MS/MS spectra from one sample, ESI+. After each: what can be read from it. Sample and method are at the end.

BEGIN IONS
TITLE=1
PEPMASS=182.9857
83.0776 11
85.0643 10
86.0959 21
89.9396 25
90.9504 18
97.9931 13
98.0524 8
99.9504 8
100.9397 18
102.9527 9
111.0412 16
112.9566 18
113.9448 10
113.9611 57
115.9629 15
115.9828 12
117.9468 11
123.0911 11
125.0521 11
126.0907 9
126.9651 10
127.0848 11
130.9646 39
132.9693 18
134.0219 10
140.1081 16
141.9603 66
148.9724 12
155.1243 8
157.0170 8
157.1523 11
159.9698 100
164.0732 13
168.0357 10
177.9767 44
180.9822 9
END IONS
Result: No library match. Formula: undetermined. It comes off at 1.3 min.

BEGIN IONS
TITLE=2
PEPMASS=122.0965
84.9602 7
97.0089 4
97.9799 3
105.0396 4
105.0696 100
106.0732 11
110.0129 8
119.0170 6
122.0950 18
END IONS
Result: The ion is C8H12N+. A better scan would help confirm this. It comes off at 0.6 min.
Peak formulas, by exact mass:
105.0696: C8H9+

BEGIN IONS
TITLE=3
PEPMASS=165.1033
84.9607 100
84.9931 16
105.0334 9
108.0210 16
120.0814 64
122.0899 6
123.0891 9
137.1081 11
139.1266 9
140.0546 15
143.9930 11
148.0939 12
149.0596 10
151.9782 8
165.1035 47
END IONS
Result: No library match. Formula: undetermined. Neutral losses: CO to 137.1081, CH3NO to 120.0814. Small ions: 137.1081 C8H13N2+, 120.0814 C8H10N+. It comes off at 0.9 min.

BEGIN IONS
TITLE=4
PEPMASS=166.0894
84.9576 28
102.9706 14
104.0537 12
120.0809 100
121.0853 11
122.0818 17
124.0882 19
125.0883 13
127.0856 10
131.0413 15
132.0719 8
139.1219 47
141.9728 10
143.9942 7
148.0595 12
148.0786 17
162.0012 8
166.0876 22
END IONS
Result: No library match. Formula: undetermined. Neutral losses: H2O to 148.0786. It comes off at 0.9 min.

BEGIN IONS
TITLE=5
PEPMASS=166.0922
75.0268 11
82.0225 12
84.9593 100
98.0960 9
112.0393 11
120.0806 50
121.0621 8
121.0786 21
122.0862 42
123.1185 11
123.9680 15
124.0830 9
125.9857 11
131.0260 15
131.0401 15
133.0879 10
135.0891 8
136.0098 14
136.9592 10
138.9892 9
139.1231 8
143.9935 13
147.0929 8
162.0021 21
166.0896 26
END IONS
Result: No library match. Formula: undetermined. It comes off at 0.9 min.

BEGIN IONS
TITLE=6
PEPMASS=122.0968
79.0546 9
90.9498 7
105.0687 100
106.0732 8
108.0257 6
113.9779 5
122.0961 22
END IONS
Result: The ion is C8H12N+. A better scan would help confirm this. It comes off at 1.3 min.

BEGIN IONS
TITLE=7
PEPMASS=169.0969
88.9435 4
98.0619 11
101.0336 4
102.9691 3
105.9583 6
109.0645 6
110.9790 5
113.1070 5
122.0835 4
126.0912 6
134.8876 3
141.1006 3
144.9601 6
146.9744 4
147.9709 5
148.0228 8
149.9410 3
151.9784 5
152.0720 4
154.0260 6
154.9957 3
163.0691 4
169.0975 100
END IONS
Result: Tentative composition C8H13N2O2+. It comes off at 0.7 min.

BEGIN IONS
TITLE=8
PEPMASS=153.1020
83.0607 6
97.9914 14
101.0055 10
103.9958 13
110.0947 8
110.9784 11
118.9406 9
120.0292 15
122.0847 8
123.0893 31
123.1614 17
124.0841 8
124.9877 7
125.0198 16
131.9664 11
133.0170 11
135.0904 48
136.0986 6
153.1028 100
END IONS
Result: Tentative composition C8H13N2O+. A better scan would help confirm this. It comes off at 0.7 min.

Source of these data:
Instrument: maXis 4G
Method: direct injection, maXis 4G
Run type: blank
Project: AMG Bloom Attack untreated supernatant
